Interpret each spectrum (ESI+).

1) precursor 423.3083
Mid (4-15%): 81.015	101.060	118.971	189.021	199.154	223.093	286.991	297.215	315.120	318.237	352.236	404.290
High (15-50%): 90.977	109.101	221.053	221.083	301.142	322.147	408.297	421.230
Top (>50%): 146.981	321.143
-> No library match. No formula scored well. Small ions: 109.101 C8H13+, 101.060 C5H9O2+. RT = 687 s

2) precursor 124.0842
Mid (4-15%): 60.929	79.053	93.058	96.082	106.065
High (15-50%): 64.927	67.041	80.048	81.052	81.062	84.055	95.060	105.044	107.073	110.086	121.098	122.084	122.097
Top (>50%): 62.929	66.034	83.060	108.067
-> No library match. No formula scored well. Small ions: 84.055 C3H6N3+. RT = 683 s

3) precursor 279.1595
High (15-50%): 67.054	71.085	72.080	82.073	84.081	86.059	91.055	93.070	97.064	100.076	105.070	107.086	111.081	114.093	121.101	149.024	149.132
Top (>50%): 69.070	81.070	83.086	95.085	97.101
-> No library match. No formula scored well. Small ions: 149.132 C11H17+, 121.101 C9H13+, 111.081 C7H11O+, 107.086 C8H11+, 105.070 C8H9+, 100.076 C5H10NO+, 97.101 C7H13+, 95.085 C7H11+, 93.070 C7H9+, 91.055 C7H7+, 84.081 C5H10N+, 83.086 C6H11+, 81.070 C6H9+, 72.080 C4H10N+, 71.085 C5H11+, 69.070 C5H9+, 67.054 C5H7+. Often a marker: 91.055 (benzyl or tropylium), 84.081 (lysine or pipecolate immonium); isomers are possible. RT = 695 s

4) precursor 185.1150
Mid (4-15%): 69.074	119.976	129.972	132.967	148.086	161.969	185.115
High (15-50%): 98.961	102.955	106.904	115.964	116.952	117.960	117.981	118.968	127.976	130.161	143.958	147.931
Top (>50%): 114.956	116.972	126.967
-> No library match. No formula scored well. RT = 626 s

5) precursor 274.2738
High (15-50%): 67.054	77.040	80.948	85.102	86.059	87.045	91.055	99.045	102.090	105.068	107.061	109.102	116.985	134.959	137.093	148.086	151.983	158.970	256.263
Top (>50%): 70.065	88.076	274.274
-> Composition C16H36NO2+; not identified further. RT = 650 s

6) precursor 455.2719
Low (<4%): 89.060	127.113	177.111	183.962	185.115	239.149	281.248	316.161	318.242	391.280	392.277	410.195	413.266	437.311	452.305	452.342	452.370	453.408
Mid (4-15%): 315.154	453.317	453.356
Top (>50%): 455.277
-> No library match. No formula scored well. Small ions: 127.113 C8H15O+, 89.060 C4H9O2+. Often a marker: 89.060 (polyethylene glycol unit); isomers are possible. RT = 649 s

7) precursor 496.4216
Low (<4%): 101.070	107.073	151.095	178.080	178.115	195.119	212.258	239.157	494.270	494.561
Mid (4-15%): 71.085 [C5H11+]	90.062	97.101 [C7H13+]	149.045 [C5H9O5+]	177.076 [C7H13O5+]	177.113	193.071 [C7H13O6+]	195.088	211.078
High (15-50%): 283.174 [C12H27O7+]
Top (>50%): 89.060	133.086
-> C26H58NO7+; most likely C26H54O7 as [M+NH4]+. No structure assigned. (p = 0.87). RT = 632 s.
Chance of each structure for C26H54O7 [M+NH4]+: 0.30 3,6,9,12,15,18-Hexaoxadotriacontan-1-ol, CCCCCCCCCCCCCCOCCOCCOCCOCCOCCOCCO; 0.07 CCCCCCCCCCCCC(C)OCCOCCOCCOCCOCCOCCO (in silico); 0.63 something else

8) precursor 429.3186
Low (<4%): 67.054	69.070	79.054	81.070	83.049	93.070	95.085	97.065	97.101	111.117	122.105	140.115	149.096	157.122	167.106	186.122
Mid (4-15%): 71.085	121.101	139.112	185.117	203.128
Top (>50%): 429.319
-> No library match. Ranked ion formulas (unconfirmed): C24H45O6+ 0.16. Small ions: 121.101 C9H13+, 111.117 C8H15+, 97.101 C7H13+, 95.085 C7H11+, 93.070 C7H9+, 81.070 C6H9+, 79.054 C6H7+, 71.085 C5H11+, 69.070 C5H9+. RT = 589 s

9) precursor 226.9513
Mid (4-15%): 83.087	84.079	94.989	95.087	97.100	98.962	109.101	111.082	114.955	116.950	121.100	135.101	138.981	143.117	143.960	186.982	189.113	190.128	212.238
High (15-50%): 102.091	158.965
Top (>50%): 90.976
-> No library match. No formula scored well. RT = 659 s

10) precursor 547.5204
Low (<4%): 83.085	95.087	109.105	124.075	157.033	208.001	404.213	473.420	476.439	511.342	530.486
Mid (4-15%): 81.071 [C6H9+]	124.120	408.384 [C26H50NO2+]	409.389	472.417	545.402	545.501
High (15-50%): 475.434
Top (>50%): 123.117 [C9H15+]	474.430 [C31H56NO2+ (C4H11N lost)]	547.519 [C35H67N2O2+ precursor]
-> C35H67N2O2+; most likely C35H66N2O2 as [M+H]+. No structure assigned. (p = 0.90). RT = 611 s.
Chance of each structure for C35H66N2O2 [M+H]+: 0.18 CCCCCCCCCCCCCCCCCCCCCCC1CC(=O)N(C2CC(C)(C)NC(C)(C)C2)C1=O (in silico); 0.05 CCCCCCCCCCCCCCCCC(C)C(C)CC1C(=O)N(C2CC(C)(C)NC(C)(C)C2)C(=O)C1C; 0.04 CCCCCCCCCCCCCCCCCCC(C)CC1C(=O)N(C2CC(C)(C)NC(C)(C)C2)C(=O)C1C; 0.73 something else

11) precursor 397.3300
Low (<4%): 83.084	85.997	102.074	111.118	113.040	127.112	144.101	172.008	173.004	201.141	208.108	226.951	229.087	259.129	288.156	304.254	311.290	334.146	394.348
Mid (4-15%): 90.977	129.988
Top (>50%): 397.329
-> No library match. No formula scored well. Small ions: 127.112 C8H15O+, 111.118 C8H15+. RT = 691 s

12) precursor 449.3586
Low (<4%): 67.054	259.047	338.238
Mid (4-15%): 337.235 [C18H34NaO4+]
Top (>50%): 449.360 [C26H50NaO4+ precursor]
-> C26H50NaO4+; most likely C26H50O4 as [M+Na]+. No structure assigned. Class: Fatty Acyls. (p = 0.76). RT = 615 s.
Chance of each structure for C26H50O4 [M+Na]+: 0.37 Dioctyl sebacate, CCCCCCCCOC(=O)CCCCCCCCC(=O)OCCCCCCCC; 0.11 bis (2ethylhexyl) sebacate, CCCCC(CC)COC(=O)CCCCCCCCC(=O)OCC(CC)CCCC; 0.52 something else

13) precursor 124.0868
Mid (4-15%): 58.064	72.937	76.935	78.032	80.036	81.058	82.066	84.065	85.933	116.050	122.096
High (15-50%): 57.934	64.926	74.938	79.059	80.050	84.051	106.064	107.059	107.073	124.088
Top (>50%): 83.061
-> Composition C6H10N3+; not identified further. Much of the strong signal is not assigned to this ion. RT = 651 s

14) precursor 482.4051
Low (<4%): 71.085	83.060	155.068	163.004	284.179	313.269	315.120	341.227	345.237	357.143	389.803	479.330	480.344	480.533
Mid (4-15%): 134.091	151.097 [C6H15O4+]	177.113	195.121	239.148 [C10H23O6+]	283.175 [C12H27O7+]
Top (>50%): 89.060	133.086
-> C25H56NO7+; most likely C25H52O7 as [M+NH4]+. No structure assigned. Class: Organooxygen compounds. (p = 0.86). RT = 609 s.
Chance of each structure for C25H52O7 [M+NH4]+: 0.27 CCCCCCCCCCCCCOCCOCCOCCOCCOCCOCCO; 0.08 CCCCCCCCCCCC(C)OCCOCCOCCOCCOCCOCCO (in silico); 0.65 something else

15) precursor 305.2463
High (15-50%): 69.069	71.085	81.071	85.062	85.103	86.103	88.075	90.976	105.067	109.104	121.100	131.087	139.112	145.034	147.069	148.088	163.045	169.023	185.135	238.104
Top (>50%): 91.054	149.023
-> Tentative composition C20H33O2+. Much of the strong signal is not assigned to this ion. RT = 594 s

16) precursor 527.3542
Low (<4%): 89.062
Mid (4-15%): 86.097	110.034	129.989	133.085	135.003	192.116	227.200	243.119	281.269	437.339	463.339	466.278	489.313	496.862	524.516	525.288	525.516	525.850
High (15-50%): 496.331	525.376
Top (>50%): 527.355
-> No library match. No formula scored well. Mass differences fit CH2O2 + H2O to 463.339. Small ions: 110.034 C4H4N3O+, 86.097 C5H12N+. Often a marker: 86.097 (leucine or isoleucine immonium); isomers are possible. RT = 673 s

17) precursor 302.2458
Mid (4-15%): 57.070 [C4H9+]	70.073	80.050 [C5H6N+]	81.069 [C6H9+]	89.060	90.971	91.059	95.086 [C7H11+]	96.093	112.118	119.086 [C9H11+]	133.099	135.118	143.003	159.012	166.054	170.969	199.173	259.101
High (15-50%): 83.085 [C6H11+]
Top (>50%): 69.070 [C5H9+]	111.117 [C8H15+]
-> Tentatively the lipid FA 18:2 amide (C18H33NO, [M+Na]+). This ion alone may not settle the call. (p = 0.62). RT = 587 s

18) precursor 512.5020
Low (<4%): 71.085	86.096	102.091	369.348	443.326
Mid (4-15%): 89.060	90.064	137.131	177.112	241.078	257.268	259.083	284.294 [C18H38NO+]	311.297	449.361	509.329
High (15-50%): 133.086	228.232 [C14H30NO+]	284.267
Top (>50%): 256.264 [C16H34NO+]	283.264 [C18H35O2+]	512.503 [C32H66NO3+ precursor]
-> Tentative composition C32H66NO3+. (p = 0.60). RT = 607 s

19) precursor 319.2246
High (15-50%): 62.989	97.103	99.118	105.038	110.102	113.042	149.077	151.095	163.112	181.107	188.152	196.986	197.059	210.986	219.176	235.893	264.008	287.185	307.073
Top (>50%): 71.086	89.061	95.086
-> Tentative composition C20H31O3+. This spectrum alone may not be enough to confirm it. Much of the strong signal is not assigned to this ion. RT = 591 s

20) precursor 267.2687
Mid (4-15%): 68.058	71.085 [C5H11+]	85.027	85.064 [C5H9O+]	88.076	93.070 [C7H9+]	96.090	97.067	97.102 [C7H13+]	100.075	107.087 [C8H11+]	123.116 [C9H15+]	135.002
High (15-50%): 69.070 [C5H9+]	71.049 [C4H7O+]	79.055 [C6H7+]	83.085 [C6H11+]	102.091
Top (>50%): 67.054 [C5H7+]	81.070 [C6H9+]	95.085 [C7H11+]	109.102 [C8H13+]
-> Tentative composition C18H35O+. This spectrum alone may not be enough to confirm it. (p = 0.56). RT = 637 s

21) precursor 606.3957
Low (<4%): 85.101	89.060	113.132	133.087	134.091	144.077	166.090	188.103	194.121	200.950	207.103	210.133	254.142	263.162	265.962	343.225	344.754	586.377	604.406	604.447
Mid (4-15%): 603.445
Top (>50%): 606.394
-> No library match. No formula scored well. Small ions: 113.132 C8H17+, 89.060 C4H9O2+, 85.101 C6H13+. Often a marker: 89.060 (polyethylene glycol unit); isomers are possible. RT = 665 s

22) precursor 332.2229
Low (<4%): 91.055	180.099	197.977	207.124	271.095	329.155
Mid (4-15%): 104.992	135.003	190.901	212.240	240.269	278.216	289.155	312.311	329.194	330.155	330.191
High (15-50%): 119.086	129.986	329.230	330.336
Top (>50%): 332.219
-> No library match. No formula scored well. Small ions: 119.086 C9H11+, 91.055 C7H7+. Often a marker: 91.055 (benzyl or tropylium); isomers are possible. RT = 657 s

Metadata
Species: Pseudomonas psychrophila
Preparation in this study: Culture on 10% cheese curd agar 3 days, acetonitrile extraction with sonication 1 h, dried, redissolved in methanol; UPLC C18, water/ACN 0.1% formic acid gradient 10-100% B; Bruker compact or Impact II qTOF.
Method: Bruker Impact II qTOF, 100% methanol
Extract: acetonitrile
Strain: JB418
Medium: 10% cheese curd agar
Study: 20200311 Pseudomonas psychrophila sp JB418 MS2
MassIVE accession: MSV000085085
